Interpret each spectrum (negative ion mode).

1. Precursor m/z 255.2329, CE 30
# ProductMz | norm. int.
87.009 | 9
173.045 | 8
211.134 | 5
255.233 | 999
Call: Best ion formula, uncertain: C16H31O2-. This scan alone may not settle the call. Retention time: 5.8 min.

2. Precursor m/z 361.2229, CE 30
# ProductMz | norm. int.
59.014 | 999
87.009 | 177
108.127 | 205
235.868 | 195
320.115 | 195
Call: Best ion formula, uncertain: C18H33O7-. The spectrum may be mixed. Retention time: 5.8 min.
Peak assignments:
  87.009: C3H3O3-
  59.014: C2H3O2-

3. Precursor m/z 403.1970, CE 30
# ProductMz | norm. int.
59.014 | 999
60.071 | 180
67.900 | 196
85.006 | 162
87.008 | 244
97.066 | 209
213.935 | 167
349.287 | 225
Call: The ion is C19H31O9-. This scan alone may not settle the call. The spectrum may be mixed. Retention time: 5.8 min.
Peak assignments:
  97.066: C6H9O-
  87.008: C3H3O3-
  59.014: C2H3O2-

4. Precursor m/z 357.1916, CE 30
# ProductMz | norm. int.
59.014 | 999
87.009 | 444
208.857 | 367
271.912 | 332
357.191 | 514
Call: Best ion formula, uncertain: C18H29O7-. The spectrum may be mixed. Retention time: 5.8 min.
Peak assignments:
  357.191: C18H29O7- precursor
  87.009: C3H3O3-
  59.014: C2H3O2-

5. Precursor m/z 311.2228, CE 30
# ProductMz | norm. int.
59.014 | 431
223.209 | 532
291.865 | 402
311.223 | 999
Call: Best ion formula, uncertain: C18H31O4-. This scan alone may not settle the call. The spectrum may be mixed. Retention time: 5.8 min.

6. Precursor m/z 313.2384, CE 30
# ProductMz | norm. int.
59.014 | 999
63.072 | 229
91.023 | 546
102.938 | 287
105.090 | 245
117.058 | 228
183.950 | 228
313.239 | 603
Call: The ion is C18H33O4-. This scan alone may not settle the call. The spectrum may be mixed. Retention time: 5.8 min.

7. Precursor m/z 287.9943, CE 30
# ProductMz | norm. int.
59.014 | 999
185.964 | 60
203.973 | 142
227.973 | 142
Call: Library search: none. Formula candidates: C8H8N3O5P2- 0.50. Mass differences fit C2H4O2 to 227.973. Retention time: 5.8 min.

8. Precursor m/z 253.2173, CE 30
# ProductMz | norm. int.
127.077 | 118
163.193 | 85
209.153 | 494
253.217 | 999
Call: The ion is C16H29O2-. This scan alone may not settle the call. The spectrum may be mixed. Retention time: 5.8 min.

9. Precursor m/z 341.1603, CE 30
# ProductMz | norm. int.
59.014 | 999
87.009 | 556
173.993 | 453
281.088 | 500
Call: Best ion formula, uncertain: C17H25O7-. The spectrum may be mixed. Retention time: 5.8 min.
Peak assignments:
  87.009: C3H3O3-
  59.014: C2H3O2-

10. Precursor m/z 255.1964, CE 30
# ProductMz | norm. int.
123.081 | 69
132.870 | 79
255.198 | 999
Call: Best ion formula, uncertain: C15H27O3-. This scan alone may not settle the call. The spectrum may be mixed. Retention time: 5.8 min.

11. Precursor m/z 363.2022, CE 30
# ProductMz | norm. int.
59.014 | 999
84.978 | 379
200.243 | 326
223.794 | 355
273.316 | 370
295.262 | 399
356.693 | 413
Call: Best ion formula, uncertain: C17H31O8-. This scan alone may not settle the call. Some main peaks are unassigned, so the spectrum may be mixed. The spectrum may be mixed. Retention time: 5.8 min.

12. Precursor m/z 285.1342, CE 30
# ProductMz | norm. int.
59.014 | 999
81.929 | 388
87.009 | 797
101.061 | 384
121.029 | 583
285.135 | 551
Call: Best ion formula, uncertain: C14H21O6-. The spectrum may be mixed. Retention time: 5.8 min.
Peak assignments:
  285.135: C14H21O6- precursor
  121.029: C7H5O2- (loss of C7H16O4)
  101.061: C5H9O2- (loss of C9H12O4)
  87.009: C3H3O3- (loss of C11H18O3)
  59.014: C2H3O2-

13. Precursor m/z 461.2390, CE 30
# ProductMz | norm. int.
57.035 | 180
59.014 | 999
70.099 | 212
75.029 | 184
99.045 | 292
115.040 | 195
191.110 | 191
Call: Best ion formula, uncertain: C22H37O10-. The spectrum may be mixed. Retention time: 5.8 min.
Peak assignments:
  115.040: C5H7O3-
  99.045: C5H7O2-
  59.014: C2H3O2-
  57.035: C3H5O-

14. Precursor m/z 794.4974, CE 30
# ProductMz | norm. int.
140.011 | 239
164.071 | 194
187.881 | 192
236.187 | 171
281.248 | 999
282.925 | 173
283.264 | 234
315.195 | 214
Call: Best ion formula, uncertain: C43H73NO10P-. Retention time: 5.8 min.
Peak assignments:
  315.195: C13H32O6P-
  283.264: C18H35O2-
  281.248: C18H33O2-
  236.187: C11H26NO4-
  164.071: C9H10NO2-
  140.011: C2H7NO4P-
Candidates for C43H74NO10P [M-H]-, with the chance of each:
  CCCCCCCCC=CCCCCCCCC(=O)OCC(COP(=O)(O)OCCN)OC(=O)CCCC=CCC1C=CC(=O)C1C=CC(O)CCCCC, p=6%
  CCCCCCC=CCCCCCCCCCC(=O)OC(COC(=O)CCCC=CCC1C=CC(=O)C1C=CC(O)CCCCC)COP(=O)(O)OCCN, p=5%
  none of these, p=89%

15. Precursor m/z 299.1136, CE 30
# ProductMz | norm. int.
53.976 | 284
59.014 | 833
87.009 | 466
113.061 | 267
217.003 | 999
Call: Best ion formula, uncertain: C14H19O7-. This scan alone may not settle the call. The spectrum may be mixed. Retention time: 5.8 min.
Peak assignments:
  113.061: C6H9O2- (loss of C8H10O5)
  87.009: C3H3O3-
  59.014: C2H3O2-

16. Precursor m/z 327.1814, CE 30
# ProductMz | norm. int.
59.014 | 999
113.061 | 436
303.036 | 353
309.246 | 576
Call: Best ion formula, uncertain: C17H27O6-. The spectrum may be mixed. Retention time: 5.8 min.
Peak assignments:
  113.061: C6H9O2-
  59.014: C2H3O2-

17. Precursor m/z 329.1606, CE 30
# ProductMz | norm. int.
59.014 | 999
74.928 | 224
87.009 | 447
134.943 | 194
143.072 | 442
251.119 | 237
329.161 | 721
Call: Best ion formula, uncertain: C16H25O7-. This scan alone may not settle the call. Retention time: 5.8 min.
Peak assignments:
  329.161: C16H25O7- precursor
  143.072: C7H11O3- (loss of C9H14O4)
  87.009: C3H3O3-
  59.014: C2H3O2-

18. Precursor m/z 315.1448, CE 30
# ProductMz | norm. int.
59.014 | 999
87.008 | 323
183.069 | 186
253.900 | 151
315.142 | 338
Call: Best ion formula, uncertain: C15H23O7-. This scan alone may not settle the call. Retention time: 5.8 min.
Peak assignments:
  315.142: C15H23O7- precursor
  87.008: C3H3O3-
  59.014: C2H3O2-

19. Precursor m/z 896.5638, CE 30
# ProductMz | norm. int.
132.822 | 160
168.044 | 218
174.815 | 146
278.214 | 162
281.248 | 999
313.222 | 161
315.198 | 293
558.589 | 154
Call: Best ion formula, uncertain: C46H84NNaO12P-. This ion alone may not settle the call. Retention time: 5.8 min.
Peak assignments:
  281.248: C18H33O2-

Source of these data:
Instrument: Thermo Orbitrap ID-X Tribrid
Run type: pooled QC
Method: negative mode lipidomics, C18
This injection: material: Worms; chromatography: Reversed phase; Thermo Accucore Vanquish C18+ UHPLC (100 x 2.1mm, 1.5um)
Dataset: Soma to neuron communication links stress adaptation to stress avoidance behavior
